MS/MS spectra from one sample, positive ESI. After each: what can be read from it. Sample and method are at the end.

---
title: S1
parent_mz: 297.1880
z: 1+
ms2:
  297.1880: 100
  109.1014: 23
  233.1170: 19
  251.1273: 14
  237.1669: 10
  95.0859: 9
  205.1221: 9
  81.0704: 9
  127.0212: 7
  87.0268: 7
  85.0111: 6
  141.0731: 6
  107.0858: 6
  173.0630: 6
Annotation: Precursor loses C2H4O2 to 237.1669. Low-mass fragments fit 109.1014 C8H13+, 107.0858 C8H11+, 95.0859 C7H11+, 81.0704 C6H9+. No formula scored well. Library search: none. Retention time: 5.3 min.

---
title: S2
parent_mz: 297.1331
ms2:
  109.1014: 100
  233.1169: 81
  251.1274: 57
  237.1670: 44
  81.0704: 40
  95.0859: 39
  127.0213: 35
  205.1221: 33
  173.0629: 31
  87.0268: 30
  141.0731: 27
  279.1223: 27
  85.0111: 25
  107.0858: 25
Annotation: Likely formula C15H20O6 ([M+H]+, ion C15H21O6+). (p = 0.89). Retention time: 5.3 min.
Peak assignments: m/z 81.0704 C6H9+ | m/z 95.0859 C7H11+ | m/z 107.0858 C8H11+ | m/z 109.1014 C8H13+ | m/z 205.1221 C13H17O2+ | m/z 233.1169 C14H17O3+

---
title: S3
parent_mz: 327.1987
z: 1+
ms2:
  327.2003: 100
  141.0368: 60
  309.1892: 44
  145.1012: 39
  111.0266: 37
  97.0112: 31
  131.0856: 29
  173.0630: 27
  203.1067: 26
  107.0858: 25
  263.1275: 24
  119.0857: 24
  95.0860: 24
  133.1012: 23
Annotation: The ion is C18H31O3S+. A better scan would help confirm this. (p = 0.93). Retention time: 5.3 min.
Peak assignments: m/z 95.0860 C7H11+ | m/z 97.0112 C5H5S+ | m/z 107.0858 C8H11+ | m/z 111.0266 C6H7S+ | m/z 119.0857 C9H11+ | m/z 131.0856 C10H11+ | m/z 141.0368 C7H9OS+ | m/z 173.0630 C8H13O2S+ | m/z 309.1892 C18H29O2S+ | m/z 327.2003 precursor

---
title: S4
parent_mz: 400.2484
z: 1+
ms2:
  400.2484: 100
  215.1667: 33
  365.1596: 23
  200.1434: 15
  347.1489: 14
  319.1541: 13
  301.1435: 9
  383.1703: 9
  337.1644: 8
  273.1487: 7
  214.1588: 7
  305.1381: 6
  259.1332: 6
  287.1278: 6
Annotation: Tentative composition C24H34NO4+. (p = 0.90). Retention time: 5.7 min.
Peak assignments: m/z 200.1434 C14H18N+ | m/z 214.1588 C15H20N+ | m/z 215.1667 C15H21N+• | m/z 259.1332 C16H19O3+ | m/z 273.1487 C17H21O3+ | m/z 287.1278 C17H19O4+ | m/z 301.1435 C18H21O4+ | m/z 400.2484 precursor

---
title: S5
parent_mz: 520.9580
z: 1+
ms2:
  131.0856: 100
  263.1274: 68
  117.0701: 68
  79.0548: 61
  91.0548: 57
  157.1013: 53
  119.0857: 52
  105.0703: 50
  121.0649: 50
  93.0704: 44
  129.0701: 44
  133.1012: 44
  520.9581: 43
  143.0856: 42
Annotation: Low-mass fragments fit 143.0856 C11H11+, 131.0856 C10H11+, 129.0701 C10H9+, 121.0649 C8H9O+, 119.0857 C9H11+, 117.0701 C9H9+, 105.0703 C8H9+, 93.0704 C7H9+, 91.0548 C7H7+, 79.0548 C6H7+. Possible markers: 91.0548 (benzyl or tropylium). No formula scored well. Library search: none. Retention time: 5.7 min.

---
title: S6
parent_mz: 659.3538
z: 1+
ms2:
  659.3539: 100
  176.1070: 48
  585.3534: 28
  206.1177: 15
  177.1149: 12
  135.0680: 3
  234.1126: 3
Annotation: Candidate ion formulas, none certain: C35H51N2O10+ 0.31. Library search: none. Retention time: 6.1 min.

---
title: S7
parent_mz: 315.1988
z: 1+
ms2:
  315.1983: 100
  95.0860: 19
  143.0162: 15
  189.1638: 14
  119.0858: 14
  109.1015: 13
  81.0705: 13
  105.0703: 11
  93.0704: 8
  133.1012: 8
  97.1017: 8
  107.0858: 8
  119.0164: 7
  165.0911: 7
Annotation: Candidate ion formulas, none certain: C17H31O3S+ 0.85. If C17H31O3S+: fragment formulas: 189.1638 C14H21+, 165.0911 C10H13O2+, 143.0162 C6H7O2S+, 119.0858 C9H11+, 119.0164 C4H7O2S+, 109.1015 C8H13+, 107.0858 C8H11+, 105.0703 C8H9+, 97.1017 C7H13+, 95.0860 C7H11+, 93.0704 C7H9+, 81.0705 C6H9+. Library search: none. Retention time: 6.1 min.

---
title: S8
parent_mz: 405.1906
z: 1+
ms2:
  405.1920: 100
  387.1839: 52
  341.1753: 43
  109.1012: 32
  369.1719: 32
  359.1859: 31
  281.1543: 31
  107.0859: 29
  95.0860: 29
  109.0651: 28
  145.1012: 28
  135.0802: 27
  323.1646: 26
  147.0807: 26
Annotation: Likely formula C22H28O7 ([M+H]+, ion C22H29O7+). (p = 0.82). Retention time: 6.5 min.
Peak assignments: m/z 95.0860 C7H11+ | m/z 107.0859 C8H11+ | m/z 109.0651 C7H9O+ | m/z 109.1012 C8H13+ | m/z 147.0807 C10H11O+ | m/z 281.1543 C19H21O2+ | m/z 323.1646 C21H23O3+ | m/z 341.1753 C21H25O4+ | m/z 359.1859 C21H27O5+ | m/z 405.1920 precursor

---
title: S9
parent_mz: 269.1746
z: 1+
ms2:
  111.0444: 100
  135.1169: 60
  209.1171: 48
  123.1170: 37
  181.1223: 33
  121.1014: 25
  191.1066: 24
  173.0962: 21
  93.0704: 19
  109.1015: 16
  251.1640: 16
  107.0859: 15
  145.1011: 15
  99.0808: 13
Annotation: Likely formula C15H24O4 ([M+H]+, ion C15H25O4+). (p = 0.72). Retention time: 6.6 min.
Peak assignments: m/z 93.0704 C7H9+ | m/z 99.0808 C6H11O+ | m/z 107.0859 C8H11+ | m/z 109.1015 C8H13+ | m/z 111.0444 C6H7O2+ | m/z 123.1170 C9H15+ | m/z 135.1169 C10H15+ | m/z 181.1223 C11H17O2+ | m/z 191.1066 C12H15O2+ | m/z 209.1171 C12H17O3+ | m/z 251.1640 C15H23O3+

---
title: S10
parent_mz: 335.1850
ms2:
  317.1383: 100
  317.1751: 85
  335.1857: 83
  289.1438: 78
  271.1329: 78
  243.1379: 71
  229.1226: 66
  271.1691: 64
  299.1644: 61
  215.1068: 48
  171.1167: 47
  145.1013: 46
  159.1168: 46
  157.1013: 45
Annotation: The ion is C19H27O5+. (p = 1.00). Retention time: 6.7 min.
Peak assignments: m/z 171.1167 C13H15+ | m/z 215.1068 C14H15O2+ | m/z 229.1226 C15H17O2+ | m/z 243.1379 C16H19O2+ | m/z 271.1329 C17H19O3+ | m/z 271.1691 C18H23O2+ | m/z 289.1438 C17H21O4+ | m/z 299.1644 C19H23O3+ | m/z 317.1751 C19H25O4+ | m/z 335.1857 precursor

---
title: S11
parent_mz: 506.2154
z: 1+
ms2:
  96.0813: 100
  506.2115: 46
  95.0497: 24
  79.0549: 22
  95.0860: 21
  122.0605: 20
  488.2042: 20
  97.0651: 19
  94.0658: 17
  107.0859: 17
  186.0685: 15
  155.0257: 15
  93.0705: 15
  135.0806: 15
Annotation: Low-mass fragments fit 122.0605 C7H8NO+, 107.0859 C8H11+, 97.0651 C6H9O+, 96.0813 C6H10N+, 95.0860 C7H11+, 95.0497 C6H7O+, 94.0658 C6H8N+, 93.0705 C7H9+, 79.0549 C6H7+. Candidate ion formulas, none certain: C27H33NNaO7+ 0.16. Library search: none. Retention time: 6.7 min.

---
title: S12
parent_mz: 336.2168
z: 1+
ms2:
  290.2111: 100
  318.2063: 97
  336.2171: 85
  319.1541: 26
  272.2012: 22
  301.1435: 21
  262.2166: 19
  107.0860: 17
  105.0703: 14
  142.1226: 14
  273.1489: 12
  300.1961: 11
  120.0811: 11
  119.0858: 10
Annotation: The ion is C19H30NO4+. (p = 1.00). Retention time: 6.8 min.
Peak assignments: m/z 105.0703 C8H9+ | m/z 107.0860 C8H11+ | m/z 119.0858 C9H11+ | m/z 120.0811 C8H10N+ | m/z 142.1226 C8H16NO+ | m/z 262.2166 C17H28NO+ | m/z 272.2012 C18H26NO+ | m/z 273.1489 C17H21O3+ | m/z 300.1961 C19H26NO2+ | m/z 318.2063 C19H28NO3+ | m/z 336.2171 precursor

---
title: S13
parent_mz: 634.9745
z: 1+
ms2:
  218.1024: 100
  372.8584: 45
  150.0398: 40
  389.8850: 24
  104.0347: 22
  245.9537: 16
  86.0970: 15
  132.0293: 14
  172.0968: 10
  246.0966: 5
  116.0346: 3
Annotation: Low-mass fragments fit 172.0968 C8H14NO3+, 104.0347 C3H6NO3+, 86.0970 C5H12N+. Possible markers: 86.0970 (leucine or isoleucine immonium). No formula scored well. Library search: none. Retention time: 7.0 min.

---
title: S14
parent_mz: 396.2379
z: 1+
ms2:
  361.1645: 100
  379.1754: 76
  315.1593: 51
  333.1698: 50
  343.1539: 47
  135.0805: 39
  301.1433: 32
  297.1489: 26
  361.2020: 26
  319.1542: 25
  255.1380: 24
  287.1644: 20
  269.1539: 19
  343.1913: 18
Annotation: Likely formula C21H30O6 ([M+NH4]+, ion C21H34NO6+). (p = 0.95). Retention time: 7.0 min.
Peak assignments: m/z 269.1539 C18H21O2+ | m/z 287.1644 C18H23O3+ | m/z 297.1489 C19H21O3+ | m/z 301.1433 C18H21O4+ | m/z 315.1593 C19H23O4+ | m/z 319.1542 C18H23O5+ | m/z 333.1698 C19H25O5+ | m/z 343.1913 C21H27O4+ | m/z 361.2020 C21H29O5+

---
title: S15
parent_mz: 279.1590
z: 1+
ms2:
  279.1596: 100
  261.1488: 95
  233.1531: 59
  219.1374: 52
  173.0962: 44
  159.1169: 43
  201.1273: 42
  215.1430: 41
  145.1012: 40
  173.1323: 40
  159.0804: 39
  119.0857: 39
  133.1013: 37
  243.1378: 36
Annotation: Likely formula C16H22O4 ([M+H]+, ion C16H23O4+). (p = 0.89). Retention time: 7.3 min.
Peak assignments: m/z 119.0857 C9H11+ | m/z 159.0804 C11H11O+ | m/z 173.1323 C13H17+ | m/z 201.1273 C14H17O+ | m/z 215.1430 C15H19O+ | m/z 243.1378 C16H19O2+ | m/z 261.1488 C16H21O3+ | m/z 279.1596 precursor

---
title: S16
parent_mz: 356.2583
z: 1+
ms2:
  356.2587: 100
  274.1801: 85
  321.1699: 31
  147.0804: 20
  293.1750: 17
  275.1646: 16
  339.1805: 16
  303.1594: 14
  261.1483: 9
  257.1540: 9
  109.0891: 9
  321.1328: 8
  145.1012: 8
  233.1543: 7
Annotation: Low-mass fragments fit 147.0804 C10H11O+. No formula scored well. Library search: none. Retention time: 7.4 min.

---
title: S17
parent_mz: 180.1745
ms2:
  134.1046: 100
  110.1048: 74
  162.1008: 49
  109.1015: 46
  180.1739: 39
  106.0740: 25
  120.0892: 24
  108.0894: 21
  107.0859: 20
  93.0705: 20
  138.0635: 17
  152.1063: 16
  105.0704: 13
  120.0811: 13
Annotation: Tentative composition C12H22N+. May be an in-source fragment. Retention time: 7.4 min.

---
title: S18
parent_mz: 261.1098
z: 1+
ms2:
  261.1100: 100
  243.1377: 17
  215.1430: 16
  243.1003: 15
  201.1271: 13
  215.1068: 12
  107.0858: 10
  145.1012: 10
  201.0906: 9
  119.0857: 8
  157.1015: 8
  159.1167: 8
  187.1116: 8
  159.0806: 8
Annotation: Likely formula C13H18O4 ([M+Na]+, ion C13H18NaO4+). (p = 0.88). Retention time: 7.5 min.
Peak assignments: m/z 107.0858 C8H11+ | m/z 119.0857 C9H11+ | m/z 159.0806 C11H11O+ | m/z 187.1116 C13H15O+ | m/z 201.0906 C13H13O2+ | m/z 243.1003 C13H16NaO3+ | m/z 261.1100 precursor

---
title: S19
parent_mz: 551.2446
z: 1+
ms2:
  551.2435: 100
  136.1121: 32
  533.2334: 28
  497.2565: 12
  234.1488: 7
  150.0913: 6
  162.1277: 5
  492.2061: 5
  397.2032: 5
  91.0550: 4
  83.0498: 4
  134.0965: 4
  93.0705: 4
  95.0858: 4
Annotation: Low-mass fragments fit 162.1277 C11H16N+, 150.0913 C9H12NO+, 136.1121 C9H14N+, 134.0965 C9H12N+, 95.0858 C7H11+, 93.0705 C7H9+, 83.0498 C5H7O+. No formula scored well. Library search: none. Retention time: 7.6 min.

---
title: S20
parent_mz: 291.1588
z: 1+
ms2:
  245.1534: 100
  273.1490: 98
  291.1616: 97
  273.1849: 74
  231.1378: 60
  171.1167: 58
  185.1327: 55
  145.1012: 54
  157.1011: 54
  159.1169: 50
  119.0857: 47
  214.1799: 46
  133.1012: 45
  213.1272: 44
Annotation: Precursor loses H2O to 273.1490, CH2O2 to 245.1534, C2H4O2 to 231.1378. Low-mass fragments fit 119.0857 C9H11+. No formula scored well. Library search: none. Retention time: 7.7 min.

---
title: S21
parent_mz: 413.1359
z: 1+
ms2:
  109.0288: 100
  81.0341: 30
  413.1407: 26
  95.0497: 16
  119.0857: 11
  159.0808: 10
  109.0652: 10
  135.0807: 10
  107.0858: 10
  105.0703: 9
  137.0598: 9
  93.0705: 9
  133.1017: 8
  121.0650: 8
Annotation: Tentative composition C21H26KO6+. Another ion of the same compound would help confirm this. (p = 0.57). Retention time: 7.7 min.
Peak assignments: m/z 81.0341 C5H5O+ | m/z 93.0705 C7H9+ | m/z 95.0497 C6H7O+ | m/z 105.0703 C8H9+ | m/z 107.0858 C8H11+ | m/z 109.0288 C6H5O2+ | m/z 109.0652 C7H9O+ | m/z 119.0857 C9H11+ | m/z 121.0650 C8H9O+ | m/z 137.0598 C8H9O2+ | m/z 159.0808 C11H11O+ | m/z 413.1407 precursor

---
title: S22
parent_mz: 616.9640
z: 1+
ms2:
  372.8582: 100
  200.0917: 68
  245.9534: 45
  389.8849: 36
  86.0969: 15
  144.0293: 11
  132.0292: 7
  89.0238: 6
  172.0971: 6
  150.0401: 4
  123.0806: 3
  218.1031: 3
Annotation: Low-mass fragments fit 172.0971 C8H14NO3+, 144.0293 C5H6NO4+, 89.0238 C3H5O3+, 86.0969 C5H12N+. Possible markers: 86.0969 (leucine or isoleucine immonium). No formula scored well. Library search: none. Retention time: 7.7 min.

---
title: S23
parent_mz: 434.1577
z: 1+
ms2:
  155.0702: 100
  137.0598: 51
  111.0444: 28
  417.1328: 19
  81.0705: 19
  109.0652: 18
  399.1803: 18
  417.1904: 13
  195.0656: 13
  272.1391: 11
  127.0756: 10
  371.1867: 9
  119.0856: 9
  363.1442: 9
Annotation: Likely formula C19H25ClO8 ([M+NH4]+, ion C19H29ClNO8+). (p = 0.87). Retention time: 7.8 min.
Peak assignments: m/z 81.0705 C6H9+ | m/z 109.0652 C7H9O+ | m/z 111.0444 C6H7O2+ | m/z 119.0856 C9H11+ | m/z 127.0756 C7H11O2+ | m/z 137.0598 C8H9O2+ | m/z 155.0702 C8H11O3+ | m/z 195.0656 C10H11O4+ | m/z 417.1328 C19H26ClO8+

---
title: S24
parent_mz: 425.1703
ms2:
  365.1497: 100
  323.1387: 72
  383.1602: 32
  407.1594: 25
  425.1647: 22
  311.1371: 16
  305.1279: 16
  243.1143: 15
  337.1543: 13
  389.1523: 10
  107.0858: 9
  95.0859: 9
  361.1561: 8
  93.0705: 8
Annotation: Likely formula C23H24N2O6 ([M+H]+, ion C23H25N2O6+). (p = 0.86). Retention time: 7.8 min.
Peak assignments: m/z 93.0705 C7H9+ | m/z 95.0859 C7H11+ | m/z 107.0858 C8H11+ | m/z 243.1143 C14H15N2O2+ | m/z 311.1371 C15H21NO6+• | m/z 361.1561 C22H21N2O3+ | m/z 365.1497 C21H21N2O4+ | m/z 383.1602 C21H23N2O5+

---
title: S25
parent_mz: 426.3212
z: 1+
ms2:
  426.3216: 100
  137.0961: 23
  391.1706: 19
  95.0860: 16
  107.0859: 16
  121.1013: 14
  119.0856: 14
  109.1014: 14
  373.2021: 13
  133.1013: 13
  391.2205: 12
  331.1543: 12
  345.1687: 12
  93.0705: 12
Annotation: Tentative composition C24H44NO5+. (p = 0.73). Retention time: 7.8 min.
Peak assignments: m/z 93.0705 C7H9+ | m/z 95.0860 C7H11+ | m/z 107.0859 C8H11+ | m/z 109.1014 C8H13+ | m/z 119.0856 C9H11+ | m/z 137.0961 C9H13O+ | m/z 426.3216 precursor

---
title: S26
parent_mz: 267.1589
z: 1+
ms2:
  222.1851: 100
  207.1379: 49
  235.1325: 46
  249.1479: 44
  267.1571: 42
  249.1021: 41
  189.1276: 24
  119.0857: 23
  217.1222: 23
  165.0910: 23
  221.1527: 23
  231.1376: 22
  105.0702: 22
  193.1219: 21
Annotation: The ion is C15H23O4+. (p = 1.00). Retention time: 7.8 min.
Peak assignments: m/z 105.0702 C8H9+ | m/z 119.0857 C9H11+ | m/z 165.0910 C10H13O2+ | m/z 189.1276 C13H17O+ | m/z 193.1219 C12H17O2+ | m/z 207.1379 C13H19O2+ | m/z 217.1222 C14H17O2+ | m/z 231.1376 C15H19O2+ | m/z 235.1325 C14H19O3+ | m/z 267.1571 precursor

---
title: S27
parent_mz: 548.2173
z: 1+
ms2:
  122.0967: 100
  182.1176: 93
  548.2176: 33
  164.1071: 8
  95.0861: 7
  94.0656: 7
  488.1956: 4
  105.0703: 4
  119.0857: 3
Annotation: Low-mass fragments fit 164.1071 C10H14NO+, 122.0967 C8H12N+, 95.0861 C7H11+, 94.0656 C6H8N+. Candidate ion formulas, none certain: C20H38NO16+ 0.48; C33H30N3O5+ 0.20. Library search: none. Retention time: 7.8 min.

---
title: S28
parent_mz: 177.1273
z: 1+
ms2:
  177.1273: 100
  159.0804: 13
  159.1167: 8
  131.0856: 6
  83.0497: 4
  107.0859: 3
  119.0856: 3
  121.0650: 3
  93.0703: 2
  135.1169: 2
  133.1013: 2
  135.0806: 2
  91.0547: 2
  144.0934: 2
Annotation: The ion is C12H17O+. (p = 1.00). Retention time: 7.9 min.
Peak assignments: m/z 83.0497 C5H7O+ | m/z 91.0547 C7H7+ | m/z 93.0703 C7H9+ | m/z 107.0859 C8H11+ | m/z 119.0856 C9H11+ | m/z 121.0650 C8H9O+ | m/z 131.0856 C10H11+ | m/z 135.1169 C10H15+ | m/z 144.0934 C11H12+• | m/z 177.1273 precursor

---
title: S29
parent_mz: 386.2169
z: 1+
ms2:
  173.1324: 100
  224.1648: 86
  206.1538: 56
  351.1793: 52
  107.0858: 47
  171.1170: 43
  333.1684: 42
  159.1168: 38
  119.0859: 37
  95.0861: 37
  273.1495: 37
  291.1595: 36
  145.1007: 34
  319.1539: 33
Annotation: Likely formula C19H31NO7 ([M+H]+, ion C19H32NO7+). (p = 0.83). Retention time: 8.0 min.
Peak assignments: m/z 95.0861 C7H11+ | m/z 107.0858 C8H11+ | m/z 119.0859 C9H11+ | m/z 171.1170 C13H15+ | m/z 173.1324 C13H17+ | m/z 206.1538 C13H20NO+ | m/z 224.1648 C13H22NO2+ | m/z 273.1495 C17H21O3+ | m/z 291.1595 C17H23O4+ | m/z 319.1539 C18H23O5+

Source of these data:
Source given for the study: environmental samples
Acquired on: Q Exactive
Preparation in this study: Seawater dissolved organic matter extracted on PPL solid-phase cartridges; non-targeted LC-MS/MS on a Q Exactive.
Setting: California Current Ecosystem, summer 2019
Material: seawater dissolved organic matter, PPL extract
Extract: PPL solid-phase extraction
Data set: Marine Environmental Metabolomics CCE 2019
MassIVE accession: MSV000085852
